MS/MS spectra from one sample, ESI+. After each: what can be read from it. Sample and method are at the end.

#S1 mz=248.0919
- 55.9343 <4>
- 56.0494 <8> = C3H6N+
- 56.9649 <12>
- 57.9348 <8>
- 79.0542 <5> = C6H7+
- 81.0698 <4>
- 84.0446 <100> = C4H6NO+
- 84.9598 <6>
- 91.0544 <69> = C7H7+
- 92.0575 <11>
- 98.0962 <5>
- 116.9661 <10>
- 130.0500 <4> = C5H8NO3+
- 140.9845 <9>
- 170.9948 <5>
- 178.2258 <7>
- 186.0912 <14> = C12H12NO+
- 233.1410 <4>
Best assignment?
Tentative composition C13H14NO4+. Estimated probability 0.88. Collision energy 60.

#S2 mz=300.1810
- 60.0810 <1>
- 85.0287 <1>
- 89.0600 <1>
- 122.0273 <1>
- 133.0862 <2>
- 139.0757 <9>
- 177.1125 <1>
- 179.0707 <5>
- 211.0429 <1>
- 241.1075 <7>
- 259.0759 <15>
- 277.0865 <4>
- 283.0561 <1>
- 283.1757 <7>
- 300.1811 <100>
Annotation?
Ion formula C15H26NO5+; adduct and structure open. Collision energy 15.

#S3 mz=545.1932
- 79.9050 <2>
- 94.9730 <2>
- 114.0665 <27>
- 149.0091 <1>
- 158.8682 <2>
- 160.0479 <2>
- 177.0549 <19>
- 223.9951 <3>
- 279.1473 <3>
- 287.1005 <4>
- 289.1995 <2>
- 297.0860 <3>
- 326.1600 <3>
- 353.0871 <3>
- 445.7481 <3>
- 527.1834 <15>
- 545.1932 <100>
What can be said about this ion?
Neutral losses: H2O to 527.1834. Small ions: 114.0665 C4H8N3O+. No formula scored well. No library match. Collision energy 10.

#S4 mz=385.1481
- 191.1064 <1> = C12H15O2+
- 191.1180 <2>
- 209.0672 <1>
- 209.0795 <1> = C9H14NaO4+
- 209.1156 <10> = C10H18NaO3+
- 209.1288 <1>
- 211.0357 <1>
- 227.1277 <1> = C12H19O4+
- 272.3043 <1>
- 281.0412 <1>
- 306.0054 <2>
- 325.0509 <1>
- 343.0616 <2>
- 344.0228 <1>
- 356.3758 <1>
- 364.0033 <1>
- 367.1399 <1>
- 385.1471 <100> = C16H26NaO9+ (precursor)
Identity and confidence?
Likely formula C16H26O9 ([M+Na]+, ion C16H26NaO9+). This scan alone may not settle the call. Estimated probability 0.91. Collision energy 10.

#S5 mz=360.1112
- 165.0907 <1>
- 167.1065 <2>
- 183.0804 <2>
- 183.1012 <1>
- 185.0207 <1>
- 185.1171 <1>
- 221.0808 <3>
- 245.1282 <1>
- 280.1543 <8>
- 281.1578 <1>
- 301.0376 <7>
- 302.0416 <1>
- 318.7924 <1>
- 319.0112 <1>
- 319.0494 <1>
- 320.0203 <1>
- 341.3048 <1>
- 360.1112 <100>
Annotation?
Neutral losses: C3H9N to 301.0376, SO3 to 280.1543. Tentative formulas, best first: C15H22NO7S+, score 0.12. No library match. Collision energy 10.

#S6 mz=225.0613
- 53.0385 <4> = C4H5+
- 55.0544 <21> = C4H7+
- 56.9649 <41>
- 61.0108 <100> = C2H5S+
- 61.0397 <13>
- 65.0055 <4> = CH5OS+
- 65.0385 <7> = C5H5+
- 67.0544 <62> = C5H7+
- 71.0493 <95> = C4H7O+
- 79.0540 <7> = C6H7+
- 83.0854 <7> = C6H11+
- 84.9598 <49>
- 91.0544 <12> = C7H7+
- 95.0492 <17> = C6H7O+
- 102.9704 <16>
- 116.9661 <10>
- 120.9807 <9>
- 178.2258 <7>
Which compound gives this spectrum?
Likely formula C8H16O3S2 ([M+H]+, ion C8H17O3S2+). Estimated probability 0.72. Collision energy 60.

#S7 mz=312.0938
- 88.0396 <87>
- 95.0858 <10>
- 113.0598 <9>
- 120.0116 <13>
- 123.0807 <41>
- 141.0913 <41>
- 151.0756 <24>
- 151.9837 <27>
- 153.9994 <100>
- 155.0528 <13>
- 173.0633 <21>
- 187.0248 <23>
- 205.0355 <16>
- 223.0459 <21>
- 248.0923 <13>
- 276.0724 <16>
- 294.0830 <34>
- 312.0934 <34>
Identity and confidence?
Likely metal adduct ion. Estimated probability 0.52. Collision energy 20.

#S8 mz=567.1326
- 177.0547 <4>
- 178.0578 <2>
- 259.0760 <4>
- 321.1227 <1>
- 344.1285 <5>
- 373.0892 <1>
- 391.1002 <100> = C17H20NaO9+
- 462.1700 <1>
- 479.1969 <3>
- 523.1876 <2>
- 567.1327 <5> = C23H28NaO15+ (precursor)
Identity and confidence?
Tentative composition C23H28NaO15+. Estimated probability 0.80. Collision energy 20.

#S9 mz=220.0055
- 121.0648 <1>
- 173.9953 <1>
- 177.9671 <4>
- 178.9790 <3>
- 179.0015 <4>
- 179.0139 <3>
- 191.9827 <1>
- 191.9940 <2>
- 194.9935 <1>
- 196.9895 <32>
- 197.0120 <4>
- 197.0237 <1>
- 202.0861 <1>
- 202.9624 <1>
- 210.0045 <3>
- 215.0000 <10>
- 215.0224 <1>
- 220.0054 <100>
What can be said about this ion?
Probably not a sample metabolite as such: iron adduct ion, FeC9H10NO2+. Estimated probability 0.55. Collision energy 10.

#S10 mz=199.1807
- 72.0445 <2>
- 74.0966 <62> = C4H12N+
- 100.0760 <25> = C5H10NO+
- 116.9621 <3>
- 117.1024 <2>
- 121.0761 <1>
- 134.9727 <2>
- 135.0805 <2>
- 153.0912 <2>
- 153.1023 <2>
- 158.0006 <3>
- 163.0755 <2>
- 163.0868 <4>
- 171.0878 <1>
- 181.0724 <3>
- 181.0863 <2>
- 181.0973 <7>
- 199.1807 <100> = C11H23N2O+ (precursor)
Which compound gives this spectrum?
Likely formula C11H22N2O ([M+H]+, ion C11H23N2O+). Class: Organic carbonic acids and derivatives. This scan alone may not settle the call. Estimated probability 0.90. Collision energy 15.
Chance of each structure for C11H22N2O [M+H]+: 3-cyclohexyl-1,1-diethylurea, CCN(CC)C(=O)NC1CCCCC1 (0.38) | 3-(cyclopentylmethyl)-1,1-diethylurea, CCN(CC)C(=O)NCC1CCCC1 (0.06) | none of these (0.56)

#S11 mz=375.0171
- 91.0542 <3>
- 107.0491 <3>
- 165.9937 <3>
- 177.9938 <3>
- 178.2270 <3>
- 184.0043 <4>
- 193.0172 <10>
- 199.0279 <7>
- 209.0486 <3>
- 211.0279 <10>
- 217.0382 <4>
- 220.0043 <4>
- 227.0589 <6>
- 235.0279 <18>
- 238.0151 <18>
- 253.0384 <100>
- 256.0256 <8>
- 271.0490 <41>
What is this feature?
Tentative formulas, best first: C9H15N2O10S2+, score 0.20. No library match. Collision energy 50.

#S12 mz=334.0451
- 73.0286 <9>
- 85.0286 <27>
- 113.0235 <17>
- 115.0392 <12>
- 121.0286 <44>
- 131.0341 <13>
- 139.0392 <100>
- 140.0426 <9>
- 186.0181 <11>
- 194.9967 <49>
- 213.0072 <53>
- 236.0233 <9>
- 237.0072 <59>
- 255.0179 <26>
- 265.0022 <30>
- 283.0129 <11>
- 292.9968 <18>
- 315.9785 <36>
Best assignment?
Probably not a sample metabolite as such: calcium adduct ion, CaC10H16NO9+. Estimated probability 0.53. Collision energy 25.

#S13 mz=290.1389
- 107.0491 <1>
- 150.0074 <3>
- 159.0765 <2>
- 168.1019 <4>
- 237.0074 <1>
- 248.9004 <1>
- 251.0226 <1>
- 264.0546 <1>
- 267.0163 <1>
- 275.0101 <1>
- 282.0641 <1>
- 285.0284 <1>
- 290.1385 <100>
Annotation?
Tentatively Benzoylecgonine, CN1C2CCC1C(C(=O)O)C(OC(=O)c1ccccc1)C2 or a related isomer (C16H19NO4, [M+H]+). Collision energy 10.

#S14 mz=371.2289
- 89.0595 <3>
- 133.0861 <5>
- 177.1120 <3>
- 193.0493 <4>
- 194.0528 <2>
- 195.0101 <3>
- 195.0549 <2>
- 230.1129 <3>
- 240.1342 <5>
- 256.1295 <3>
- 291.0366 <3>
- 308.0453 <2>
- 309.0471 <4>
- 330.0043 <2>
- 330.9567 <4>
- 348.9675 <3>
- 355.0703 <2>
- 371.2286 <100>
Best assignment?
Tentative composition C16H35O9+. This scan alone may not settle the call. Collision energy 10.

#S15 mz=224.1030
- 91.0543 <2> = C7H7+
- 114.0664 <3> = C4H8N3O+
- 130.0501 <1> = C5H8NO3+
- 134.9838 <1>
- 147.0764 <2> = C5H11N2O3+
- 149.0600 <13> = C9H9O2+
- 166.0503 <1> = C8H8NO3+
- 177.9896 <6>
- 178.0866 <1>
- 178.0976 <5> = C9H12N3O+
- 182.9622 <3>
- 196.0004 <2>
- 200.9728 <7>
- 200.9963 <2>
- 206.0815 <2>
- 206.0923 <2> = C10H12N3O2+
- 206.1177 <2>
- 224.1033 <100> = C10H14N3O3+ (precursor)
What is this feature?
Tentative composition C10H14N3O3+. This spectrum alone may not be enough to confirm it. Estimated probability 0.67. Collision energy 10.

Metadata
Study organism: Homo sapiens
Project: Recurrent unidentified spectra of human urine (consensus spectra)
